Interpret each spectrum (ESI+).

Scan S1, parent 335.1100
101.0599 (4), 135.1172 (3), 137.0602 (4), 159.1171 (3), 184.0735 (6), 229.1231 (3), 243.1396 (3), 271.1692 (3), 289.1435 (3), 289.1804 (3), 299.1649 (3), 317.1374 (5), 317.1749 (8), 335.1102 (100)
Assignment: Small ions: 137.0602 C8H9O2+, 135.1172 C10H15+, 101.0599 C5H9O2+. Eluted at 6.5 min.

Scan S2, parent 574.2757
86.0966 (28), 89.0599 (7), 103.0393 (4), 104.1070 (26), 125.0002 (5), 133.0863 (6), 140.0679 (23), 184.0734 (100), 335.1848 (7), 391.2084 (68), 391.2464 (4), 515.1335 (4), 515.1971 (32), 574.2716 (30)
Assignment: Small ions: 133.0863 C6H13O3+, 104.1070 C5H14NO+, 89.0599 C4H9O2+, 86.0966 C5H12N+. Possible markers: 104.1070 (choline). Eluted at 6.6 min.

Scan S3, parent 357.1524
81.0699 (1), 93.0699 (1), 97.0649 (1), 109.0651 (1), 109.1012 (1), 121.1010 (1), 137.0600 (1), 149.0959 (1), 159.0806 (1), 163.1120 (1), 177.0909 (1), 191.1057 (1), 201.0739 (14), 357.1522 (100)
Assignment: Small ions: 163.1120 C11H15O+, 149.0959 C10H13O+, 137.0600 C8H9O2+, 121.1010 C9H13+, 109.1012 C8H13+, 109.0651 C7H9O+, 97.0649 C6H9O+, 93.0699 C7H9+, 81.0699 C6H9+. Candidate ion formulas, none certain: C15H26NaO8+ (92% of fragment height). Eluted at 6.6 min.

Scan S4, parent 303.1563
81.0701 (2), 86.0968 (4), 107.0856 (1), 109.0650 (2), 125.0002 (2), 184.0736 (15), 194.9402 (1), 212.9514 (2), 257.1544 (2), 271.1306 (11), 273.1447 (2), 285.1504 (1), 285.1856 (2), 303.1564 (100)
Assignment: Losses from the precursor: CH2O to 273.1447, CH4O to 271.1306. Small ions: 109.0650 C7H9O+, 107.0856 C8H11+, 86.0968 C5H12N+, 81.0701 C6H9+. Eluted at 6.6 min.

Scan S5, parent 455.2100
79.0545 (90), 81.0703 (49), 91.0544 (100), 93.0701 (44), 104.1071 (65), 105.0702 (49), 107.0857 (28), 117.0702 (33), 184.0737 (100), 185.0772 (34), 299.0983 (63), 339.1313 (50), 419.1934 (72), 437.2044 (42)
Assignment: Small ions: 117.0702 C9H9+, 107.0857 C8H11+, 105.0702 C8H9+, 104.1071 C5H14NO+, 93.0701 C7H9+, 91.0544 C7H7+, 81.0703 C6H9+, 79.0545 C6H7+. Possible markers: 104.1071 (choline), 91.0544 (benzyl or tropylium). Eluted at 6.6 min.

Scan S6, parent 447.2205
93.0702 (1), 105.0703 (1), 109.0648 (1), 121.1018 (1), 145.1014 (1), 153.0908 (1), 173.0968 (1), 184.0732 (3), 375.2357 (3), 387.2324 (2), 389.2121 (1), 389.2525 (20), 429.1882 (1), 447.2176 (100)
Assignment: Small ions: 145.1014 C11H13+, 121.1018 C9H13+, 109.0648 C7H9O+. Eluted at 6.7 min.

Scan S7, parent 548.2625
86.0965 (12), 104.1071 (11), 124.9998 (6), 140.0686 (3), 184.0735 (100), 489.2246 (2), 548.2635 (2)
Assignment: Candidate ion formulas, none certain: C30H39NNaO7+ (82% of fragment height). The first would be C30H39NO7 as [M+Na]+. Under C30H39NNaO7+: fragments: 184.0735 C10H11NNaO+, 104.1071 C5H14NO+, 86.0965 C5H12N+. Eluted at 6.7 min.

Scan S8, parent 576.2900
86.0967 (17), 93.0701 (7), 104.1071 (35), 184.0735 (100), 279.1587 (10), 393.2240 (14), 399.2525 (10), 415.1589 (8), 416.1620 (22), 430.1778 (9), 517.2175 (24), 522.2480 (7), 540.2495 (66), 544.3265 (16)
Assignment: Losses from the precursor: C3H9N to 517.2175. Small ions: 104.1071 C5H14NO+, 93.0701 C7H9+, 86.0967 C5H12N+. Possible markers: 104.1071 (choline). Eluted at 6.7 min.

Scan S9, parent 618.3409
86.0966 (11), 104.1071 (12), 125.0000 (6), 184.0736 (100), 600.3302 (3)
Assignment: Candidate ion formulas, none certain: C30H53NO10P+ (100% of fragment height); C35H49NNaO7+ (100% of fragment height). The first would be C30H52NO10P as [M+H]+. Under C30H53NO10P+: peaks explained: 184.0736 C5H15NO4P+, 125.0000 C2H6O4P+, 104.1071 C5H14NO+, 86.0966 C5H12N+. Eluted at 6.7 min.

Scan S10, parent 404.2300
87.0443 (39, C4H7O2+), 89.0601 (14, C4H9O2+), 91.0543 (100, C7H7+), 103.0396 (17, C4H7O3+), 107.0863 (3), 131.0708 (15, C6H11O3+), 133.0865 (4, C6H13O3+), 149.0603 (6, C9H9O2+), 163.0976 (4), 175.0971 (5, C8H15O4+), 184.0746 (17), 344.1542 (4), 363.1400 (3), 387.2008 (4)
Assignment: Likely formula C19H30O8 ([M+NH4]+, ion C19H34NO8+). Class: Benzene and substituted derivatives. Eluted at 6.7 min.
Structure candidates for C19H30O8 [M+NH4]+, most likely first: O=C(COCCOCCOCCOCCOCCO)OCc1ccccc1 (0.34) | O=C(O)COCCOCCOCCOCCOCCOCc1ccccc1 (0.28) | not listed (0.38)

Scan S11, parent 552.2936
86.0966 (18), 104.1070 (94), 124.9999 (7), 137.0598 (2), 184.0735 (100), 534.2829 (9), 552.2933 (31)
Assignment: Candidate ion formulas, none certain: C30H43NNaO7+ (100% of fragment height). The first would be C30H43NO7 as [M+Na]+. Under C30H43NNaO7+: peaks explained: 534.2829 C30H41NNaO6+, 184.0735 C10H11NNaO+, 104.1070 C5H14NO+, 86.0966 C5H12N+. Eluted at 6.7 min.

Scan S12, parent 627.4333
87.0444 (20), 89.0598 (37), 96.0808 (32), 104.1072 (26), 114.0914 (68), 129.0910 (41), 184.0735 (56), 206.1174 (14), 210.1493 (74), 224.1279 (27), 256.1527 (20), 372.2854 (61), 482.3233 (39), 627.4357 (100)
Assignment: Small ions: 129.0910 C7H13O2+, 114.0914 C6H12NO+, 104.1072 C5H14NO+, 96.0808 C6H10N+, 89.0598 C4H9O2+, 87.0444 C4H7O2+. Possible markers: 104.1072 (choline), 89.0598 (polyethylene glycol unit). Candidate ion formulas, none certain: C32H59N4O8+ (95% of fragment height). Eluted at 6.8 min.

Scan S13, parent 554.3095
86.0966 (16, C5H12N+), 104.1070 (77, C5H14NO+), 124.9999 (6, C2H6O4P+), 140.0683 (3), 184.0735 (100, C5H15NO4P+), 536.2959 (5), 554.3113 (25, precursor)
Assignment: A weak lead: PC 17:1;O2, C25H48NO10P, [M+H]+. Eluted at 6.8 min.

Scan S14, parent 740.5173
100.1122 (27, C6H14N+), 114.0915 (27, C6H12NO+), 128.0707 (13, C6H10NO2+), 129.0908 (19, C7H13O2+), 182.1539 (26, C11H20NO+), 209.1649 (21, C12H21N2O+), 210.1491 (100, C12H20NO2+), 224.1284 (16, C12H18NO3+), 228.1588 (14), 337.2108 (14), 372.2873 (16), 485.3671 (26), 722.5079 (8, C38H68N5O8+ loss of H2O), 740.5165 (86, precursor)
Assignment: Tentatively COC(=O)CCCCCNC(=O)CCCCCNC(=O)CCCCCNC(=O)CCCCCNC(=O)CCCCCNC(=O)CCCCC(=O)OC or a related isomer (C38H69N5O9, [M+H]+). Class: Fatty Acyls. Eluted at 6.9 min.
Structure candidates for C38H69N5O9 [M+H]+, most likely first: COC(=O)CCCCCNC(=O)CCCCCNC(=O)CCCCCNC(=O)CCCCCNC(=O)CCCCCNC(=O)CCCCC(=O)OC (0.27) | not listed (0.73)

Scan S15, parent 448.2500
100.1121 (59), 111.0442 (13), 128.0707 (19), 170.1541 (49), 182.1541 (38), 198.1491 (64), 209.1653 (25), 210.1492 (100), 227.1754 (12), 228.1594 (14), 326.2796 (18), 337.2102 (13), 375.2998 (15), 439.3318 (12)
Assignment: Small ions: 170.1541 C10H20NO+, 128.0707 C6H10NO2+, 111.0442 C6H7O2+, 100.1121 C6H14N+. Eluted at 6.9 min.

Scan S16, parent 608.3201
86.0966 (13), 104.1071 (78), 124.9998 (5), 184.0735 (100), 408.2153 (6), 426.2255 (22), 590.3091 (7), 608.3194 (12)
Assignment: Candidate ion formulas, none certain: C28H51NO11P+ (100% of fragment height); C33H47NNaO8+ (100% of fragment height). The first would be C28H50NO11P as [M+H]+. Under C28H51NO11P+: main product ions: 590.3091 C28H49NO10P+, 426.2255 C18H37NO8P+, 408.2153 C18H35NO7P+, 184.0735 C5H15NO4P+, 124.9998 C2H6O4P+, 104.1071 C5H14NO+, 86.0966 C5H12N+. Eluted at 6.9 min.

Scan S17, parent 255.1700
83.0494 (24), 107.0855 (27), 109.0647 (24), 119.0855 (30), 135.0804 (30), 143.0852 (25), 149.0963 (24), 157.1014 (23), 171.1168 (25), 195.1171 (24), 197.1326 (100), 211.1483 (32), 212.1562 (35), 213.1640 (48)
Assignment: Small ions: 149.0963 C10H13O+, 135.0804 C9H11O+, 119.0855 C9H11+, 109.0647 C7H9O+, 107.0855 C8H11+, 83.0494 C5H7O+. Eluted at 7.3 min.

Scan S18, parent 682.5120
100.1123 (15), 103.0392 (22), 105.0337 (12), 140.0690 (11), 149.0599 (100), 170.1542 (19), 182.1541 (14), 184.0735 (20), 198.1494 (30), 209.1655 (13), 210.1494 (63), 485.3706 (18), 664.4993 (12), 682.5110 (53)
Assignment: Small ions: 170.1542 C10H20NO+, 103.0392 C4H7O3+, 100.1123 C6H14N+. Eluted at 7.4 min.

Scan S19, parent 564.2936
86.0968 (13, C5H12N+), 91.0544 (2), 104.1071 (76, C5H14NO+), 125.0000 (4), 140.0686 (4), 184.0735 (100, C5H15NO4P+), 532.2677 (18, C25H43NO9P+ loss of CH4O), 564.2976 (13, precursor)
Assignment: Likely formula C26H46NO10P ([M+H]+, ion C26H47NO10P+). Eluted at 7.4 min.

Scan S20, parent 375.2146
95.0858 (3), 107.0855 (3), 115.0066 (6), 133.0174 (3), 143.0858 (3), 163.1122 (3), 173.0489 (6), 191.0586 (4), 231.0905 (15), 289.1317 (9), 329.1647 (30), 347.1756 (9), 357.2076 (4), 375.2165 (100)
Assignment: Small ions: 163.1122 C11H15O+, 143.0858 C11H11+, 107.0855 C8H11+, 95.0858 C7H11+. Eluted at 7.4 min.

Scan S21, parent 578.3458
86.0966 (18, C5H12N+), 104.1071 (89, C5H14NO+), 125.0001 (5, C2H6O4P+), 149.0600 (2), 184.0736 (100, C5H15NO4P+), 303.2310 (2), 542.3262 (3), 560.3358 (38, C28H51NO8P+ loss of H2O), 578.3478 (10, precursor)
Assignment: Likely the lipid PC 20:2;O (C28H52NO9P, [M+H]+). Eluted at 7.4 min.

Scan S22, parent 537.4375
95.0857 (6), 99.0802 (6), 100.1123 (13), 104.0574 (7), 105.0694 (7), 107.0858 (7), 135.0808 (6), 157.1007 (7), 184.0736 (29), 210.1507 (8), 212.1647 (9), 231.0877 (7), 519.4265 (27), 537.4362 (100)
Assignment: Losses from the precursor: H2O to 519.4265. Small ions: 135.0808 C9H11O+, 107.0858 C8H11+, 100.1123 C6H14N+, 99.0802 C6H11O+, 95.0857 C7H11+. Eluted at 7.5 min.

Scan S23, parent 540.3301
86.0967 (15, C5H12N+), 104.1071 (35, C5H14NO+), 124.9996 (5, C2H6O4P+), 184.0736 (100, C5H15NO4P+), 490.2939 (10, C24H45NO7P+ loss of CH6O2), 508.3014 (3), 522.3186 (3)
Assignment: Likely formula C25H50NO9P ([M+H]+, ion C25H51NO9P+). Class: Glycerophospholipids. Eluted at 7.5 min.

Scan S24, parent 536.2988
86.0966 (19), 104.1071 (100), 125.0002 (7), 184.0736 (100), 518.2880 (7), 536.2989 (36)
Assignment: Candidate ion formulas, none certain: C25H47NO9P+ (96% of fragment height); C30H43NNaO6+ (100% of fragment height). The first would be C25H46NO9P as [M+H]+. Under C25H47NO9P+: main product ions: 518.2880 C25H45NO8P+, 184.0736 C5H15NO4P+, 125.0002 C2H6O4P+, 104.1071 C5H14NO+, 86.0966 C5H12N+. Eluted at 7.5 min.

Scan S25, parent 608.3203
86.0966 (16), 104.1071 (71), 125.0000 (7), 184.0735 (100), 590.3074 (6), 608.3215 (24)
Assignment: Small ions: 104.1071 C5H14NO+, 86.0966 C5H12N+. Possible markers: 104.1071 (choline). Eluted at 7.6 min.

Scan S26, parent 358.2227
91.0543 (27, C7H7+), 95.0852 (20, C7H11+), 97.0647 (17, C6H9O+), 107.0854 (55, C8H11+), 117.0549 (19, C5H9O3+), 125.0962 (88, C8H13O+), 143.0858 (19, C11H11+), 149.0597 (100, C9H9O2+), 157.0496 (20, C7H9O4+), 184.0739 (14, C9H12O4+•), 239.1283 (26, C13H19O4+ loss of C5H13NO2), 249.1111 (21), 281.1367 (22), 358.2267 (78, precursor)
Assignment: Tentative composition C18H32NO6+. Eluted at 7.7 min.

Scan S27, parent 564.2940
86.0967 (24, C5H12N+), 89.0599 (2), 104.1071 (83, C5H14NO+), 124.9995 (2), 140.0683 (2), 149.0594 (3), 184.0735 (100, C5H15NO4P+), 381.2618 (21), 432.9481 (2), 505.2559 (13, C24H42O9P+ loss of C2H5NO), 507.7683 (2), 532.2674 (21, C25H43NO9P+ loss of CH4O), 564.2950 (3, precursor)
Assignment: Likely formula C26H46NO10P ([M+H]+, ion C26H47NO10P+). Eluted at 7.7 min.

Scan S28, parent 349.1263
81.0702 (2, C6H9+), 95.0492 (1, C6H7O+), 95.0857 (2, C7H11+), 105.0699 (1, C8H9+), 109.0649 (2, C7H9O+), 109.1012 (1, C8H13+), 133.1015 (1, C10H13+), 149.0962 (1, C10H13O+), 175.0740 (2, C9H12NaO2+ loss of C7H10O5), 234.0863 (3, C11H15NaO4+•), 291.1560 (5), 331.1516 (1), 331.1893 (2), 349.1256 (100, precursor)
Assignment: Tentative composition C16H22NaO7+. Eluted at 7.8 min.

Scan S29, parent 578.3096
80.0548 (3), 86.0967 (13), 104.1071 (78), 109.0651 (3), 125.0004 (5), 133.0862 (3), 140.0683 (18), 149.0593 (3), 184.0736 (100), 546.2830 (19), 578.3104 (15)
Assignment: Losses from the precursor: CH4O to 546.2830. Small ions: 104.1071 C5H14NO+, 86.0967 C5H12N+. Possible markers: 104.1071 (choline). Candidate ion formulas, none certain: C32H45NNaO7+ (91% of fragment height). Eluted at 7.8 min.

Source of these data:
Organism or sample type: Pseudo-nitzschia subpacifica
Instrument: Q-Exactive
Extract: unfiltered
Material: culture dissolved organic matter
Dataset: Pseudonitzschia Metabolomes
Tags: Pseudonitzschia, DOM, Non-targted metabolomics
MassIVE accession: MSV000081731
